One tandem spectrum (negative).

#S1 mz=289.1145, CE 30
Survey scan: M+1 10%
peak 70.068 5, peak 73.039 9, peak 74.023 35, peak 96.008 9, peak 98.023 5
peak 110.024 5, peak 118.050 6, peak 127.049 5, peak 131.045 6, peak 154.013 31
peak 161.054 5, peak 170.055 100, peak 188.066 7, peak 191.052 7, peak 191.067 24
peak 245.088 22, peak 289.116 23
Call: [M-H]- of C10H18N4O6; a weak lead is Gly-Asn-Thr, CC(O)C(NC(=O)C(CC(N)=O)NC(=O)CN)C(=O)O or something close to it. Confidence 0.54. Elutes at 9.5 min.
Ranked candidates for C10H18N4O6 [M-H]-: 0.54 Gly-Asn-Thr, CC(O)C(NC(=O)C(CC(N)=O)NC(=O)CN)C(=O)O; 0.46 something else
Peaks: m/z 73.039 C2H5N2O-; m/z 74.023 C2H4NO2-; m/z 96.008 C4H2NO2-; m/z 98.023 C4H4NO2-; m/z 110.024 C5H4NO2-; m/z 118.050 C4H8NO3-; m/z 127.049 C5H7N2O2-; m/z 131.045 C4H7N2O3-; m/z 154.013 C6H4NO4-; m/z 161.054 C5H9N2O4-; m/z 170.055 C6H8N3O3-; m/z 188.066 C6H10N3O4-; m/z 191.067 C6H11N2O5- loss of C4H6N2O

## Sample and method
Acquired on: Thermo Q Exactive Plus Orbitrap
Run type: pooled QC
Method: HILIC, negative mode
Run details: material: Jejunum
Study: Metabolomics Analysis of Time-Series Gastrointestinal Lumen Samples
